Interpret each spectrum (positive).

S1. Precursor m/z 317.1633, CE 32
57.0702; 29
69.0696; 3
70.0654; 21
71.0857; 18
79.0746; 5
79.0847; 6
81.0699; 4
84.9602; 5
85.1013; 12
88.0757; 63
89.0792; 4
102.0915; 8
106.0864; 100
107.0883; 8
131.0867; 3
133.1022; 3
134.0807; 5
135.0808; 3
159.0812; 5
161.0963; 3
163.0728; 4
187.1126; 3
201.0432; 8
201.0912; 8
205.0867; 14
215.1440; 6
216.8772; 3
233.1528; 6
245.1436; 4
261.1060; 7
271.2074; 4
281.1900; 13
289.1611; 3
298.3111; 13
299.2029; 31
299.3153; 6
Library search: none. No confident formula. Small ions: 106.0864 C4H12NO2+, 102.0915 C5H12NO+, 88.0757 C4H10NO+, 85.1013 C6H13+, 71.0857 C5H11+, 70.0654 C4H8N+, 57.0702 C4H9+. The spectrum may be mixed. RT = 14.2 min

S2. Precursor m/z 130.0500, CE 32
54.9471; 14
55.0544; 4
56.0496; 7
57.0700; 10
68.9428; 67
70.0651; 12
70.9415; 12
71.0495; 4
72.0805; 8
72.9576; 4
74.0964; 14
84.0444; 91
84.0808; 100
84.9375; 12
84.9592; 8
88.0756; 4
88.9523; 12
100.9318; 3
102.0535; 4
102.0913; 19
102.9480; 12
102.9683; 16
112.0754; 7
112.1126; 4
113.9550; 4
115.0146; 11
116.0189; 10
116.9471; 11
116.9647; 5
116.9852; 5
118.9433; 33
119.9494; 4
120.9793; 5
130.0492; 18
Best ion formula, uncertain: C5H8NO3+. The call may need more than this one scan. Some main peaks are unassigned, so the spectrum may be mixed. The spectrum may be mixed. RT = 13.7 min

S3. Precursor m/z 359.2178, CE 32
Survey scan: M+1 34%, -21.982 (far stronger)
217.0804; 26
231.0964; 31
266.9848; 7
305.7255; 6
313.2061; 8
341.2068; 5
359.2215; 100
Best ion formula, uncertain: C20H32NaO4+. A better scan would help confirm this. RT = 14.1 min

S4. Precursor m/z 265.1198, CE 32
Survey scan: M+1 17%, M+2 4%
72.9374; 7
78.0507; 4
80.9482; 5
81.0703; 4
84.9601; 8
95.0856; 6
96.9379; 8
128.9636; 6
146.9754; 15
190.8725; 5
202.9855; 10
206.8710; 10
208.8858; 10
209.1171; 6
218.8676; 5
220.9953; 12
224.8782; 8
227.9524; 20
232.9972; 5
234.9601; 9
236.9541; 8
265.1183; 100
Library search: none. No confident formula. Small ions: 95.0856 C7H11+, 81.0703 C6H9+. RT = 14.6 min

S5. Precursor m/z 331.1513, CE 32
55.0544; 19 = C4H7+
57.0703; 14 = C4H9+
67.0544; 28 = C5H7+
69.0695; 19 = C5H9+
79.0543; 13 = C6H7+
80.9480; 11
81.0697; 29 = C6H9+
83.0852; 14 = C6H11+
91.0544; 30 = C7H7+
93.0693; 31 = C7H9+
95.0855; 62 = C7H11+
98.9843; 100
105.0701; 73 = C8H9+
107.0853; 32 = C8H11+
109.1009; 45 = C8H13+
119.0854; 70 = C9H11+
121.1007; 32 = C9H13+
125.0958; 12 = C8H13O+
126.9700; 11
131.0855; 31 = C10H11+
133.1011; 48 = C10H13+
135.1164; 74 = C10H15+
147.1171; 33 = C11H15+
153.1281; 31 = C10H17O+
175.1478; 35 = C13H19+
176.9914; 16
189.1638; 47 = C14H21+
191.1801; 13 = C14H23+
241.2155; 88
242.2175; 24
295.2253; 14
313.2521; 19
Best ion formula, uncertain: C17H24NaO5+. The spectrum may be mixed. RT = 13.5 min

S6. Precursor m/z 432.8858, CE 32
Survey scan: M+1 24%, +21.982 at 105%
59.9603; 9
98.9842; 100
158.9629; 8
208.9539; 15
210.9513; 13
Likely inorganic or metal-containing ion. RT = 13.6 min

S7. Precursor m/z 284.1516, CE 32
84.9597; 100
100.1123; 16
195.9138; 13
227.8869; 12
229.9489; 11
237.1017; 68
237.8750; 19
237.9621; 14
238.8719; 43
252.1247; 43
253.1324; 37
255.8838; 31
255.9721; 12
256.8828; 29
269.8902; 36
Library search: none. No confident formula. Losses from the precursor: CH4O to 252.1247. Small ions: 100.1123 C6H14N+. The spectrum may be mixed. RT = 14.0 min

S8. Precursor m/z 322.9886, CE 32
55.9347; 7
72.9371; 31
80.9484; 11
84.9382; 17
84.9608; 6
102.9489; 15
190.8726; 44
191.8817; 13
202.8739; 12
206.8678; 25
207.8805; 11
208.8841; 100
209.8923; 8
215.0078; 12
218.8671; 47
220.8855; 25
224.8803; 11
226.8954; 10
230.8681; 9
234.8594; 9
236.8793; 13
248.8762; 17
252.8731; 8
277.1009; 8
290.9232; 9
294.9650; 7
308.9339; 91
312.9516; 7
Likely inorganic or metal-containing ion. The spectrum may be mixed. RT = 14.8 min

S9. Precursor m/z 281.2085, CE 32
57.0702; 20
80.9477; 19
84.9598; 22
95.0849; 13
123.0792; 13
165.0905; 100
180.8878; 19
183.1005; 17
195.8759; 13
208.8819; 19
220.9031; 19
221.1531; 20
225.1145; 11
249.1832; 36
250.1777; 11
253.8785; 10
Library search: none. No confident formula. Losses from the precursor: CH4O to 249.1832. Small ions: 57.0702 C4H9+. The spectrum may be mixed. RT = 13.6 min

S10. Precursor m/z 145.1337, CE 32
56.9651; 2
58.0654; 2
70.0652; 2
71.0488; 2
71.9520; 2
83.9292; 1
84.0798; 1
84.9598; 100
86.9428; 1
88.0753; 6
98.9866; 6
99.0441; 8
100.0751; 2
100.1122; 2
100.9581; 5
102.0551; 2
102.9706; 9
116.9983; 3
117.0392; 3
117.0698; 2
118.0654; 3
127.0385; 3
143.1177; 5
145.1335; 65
Best ion formula, uncertain: C7H17N2O+. Some main peaks are unassigned, so the spectrum may be mixed. The spectrum may be mixed. RT = 13.7 min

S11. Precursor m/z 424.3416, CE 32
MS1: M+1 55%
60.0807; 12 = C3H10N+
85.0283; 73 = C4H5O2+
203.8819; 15
424.3443; 100 = precursor
Best ion formula, uncertain: C25H46NO4+. Likely class: Fatty Acyls. RT = 14.2 min

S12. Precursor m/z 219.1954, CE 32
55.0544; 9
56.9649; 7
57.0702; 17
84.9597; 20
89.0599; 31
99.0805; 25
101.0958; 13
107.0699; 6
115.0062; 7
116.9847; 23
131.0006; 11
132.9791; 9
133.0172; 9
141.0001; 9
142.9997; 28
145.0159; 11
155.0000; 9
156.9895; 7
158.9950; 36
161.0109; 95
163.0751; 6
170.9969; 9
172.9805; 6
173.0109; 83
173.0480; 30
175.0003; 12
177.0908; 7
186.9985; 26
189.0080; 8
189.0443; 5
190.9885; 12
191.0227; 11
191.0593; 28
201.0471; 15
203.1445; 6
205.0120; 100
Best ion formula, uncertain: C12H27O3+. The call may need more than this one scan. Some main peaks are unassigned, so the spectrum may be mixed. The spectrum may be mixed. RT = 13.6 min

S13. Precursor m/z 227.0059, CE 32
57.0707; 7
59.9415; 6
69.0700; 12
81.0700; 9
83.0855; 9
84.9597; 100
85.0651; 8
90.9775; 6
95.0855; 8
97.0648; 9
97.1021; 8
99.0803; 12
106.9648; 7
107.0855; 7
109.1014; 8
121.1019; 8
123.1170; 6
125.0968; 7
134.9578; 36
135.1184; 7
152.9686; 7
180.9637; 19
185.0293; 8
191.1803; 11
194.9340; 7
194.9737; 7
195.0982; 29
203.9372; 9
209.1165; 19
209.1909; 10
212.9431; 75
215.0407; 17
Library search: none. No confident formula. The spectrum may be mixed. RT = 14.2 min

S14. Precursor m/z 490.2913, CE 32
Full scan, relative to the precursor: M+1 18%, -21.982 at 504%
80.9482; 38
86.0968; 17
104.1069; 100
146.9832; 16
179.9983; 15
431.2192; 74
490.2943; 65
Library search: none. No confident formula. Losses from the precursor: C3H9N to 431.2192. Small ions: 104.1069 C5H14NO+, 86.0968 C5H12N+. RT = 14.9 min

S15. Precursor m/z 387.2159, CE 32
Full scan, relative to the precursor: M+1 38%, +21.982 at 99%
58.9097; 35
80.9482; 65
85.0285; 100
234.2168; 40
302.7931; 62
The ion is C23H31O5+. A better scan would help confirm this. RT = 13.9 min

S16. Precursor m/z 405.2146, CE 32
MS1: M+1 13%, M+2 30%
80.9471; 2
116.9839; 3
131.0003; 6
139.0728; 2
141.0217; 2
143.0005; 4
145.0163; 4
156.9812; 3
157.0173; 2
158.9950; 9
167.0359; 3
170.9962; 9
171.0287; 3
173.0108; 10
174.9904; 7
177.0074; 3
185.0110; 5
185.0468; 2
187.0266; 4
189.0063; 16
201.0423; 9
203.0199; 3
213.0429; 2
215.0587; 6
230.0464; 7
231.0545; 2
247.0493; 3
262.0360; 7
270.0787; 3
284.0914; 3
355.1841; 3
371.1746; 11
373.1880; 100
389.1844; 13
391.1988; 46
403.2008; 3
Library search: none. Tentative formulas, best first: C19H34ClN2O5+ (88% of fragment height). Losses from the precursor: CH4O to 373.1880. RT = 14.5 min

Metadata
Organism: Homo sapiens
Acquired on: Thermo Q Exactive HF-X Orbitrap
Sample: material: seminal plasma; clinical group: normal semen quality; birth outcome: Not-live birth; chromatography: Reversed phase; Acquity UPLC HSS T3 C18 (100 x 2.1mm, 1.8um); seminal quality: NSQ
Study: Sperm Environmental Epigenetics and Development Study (SEEDS)
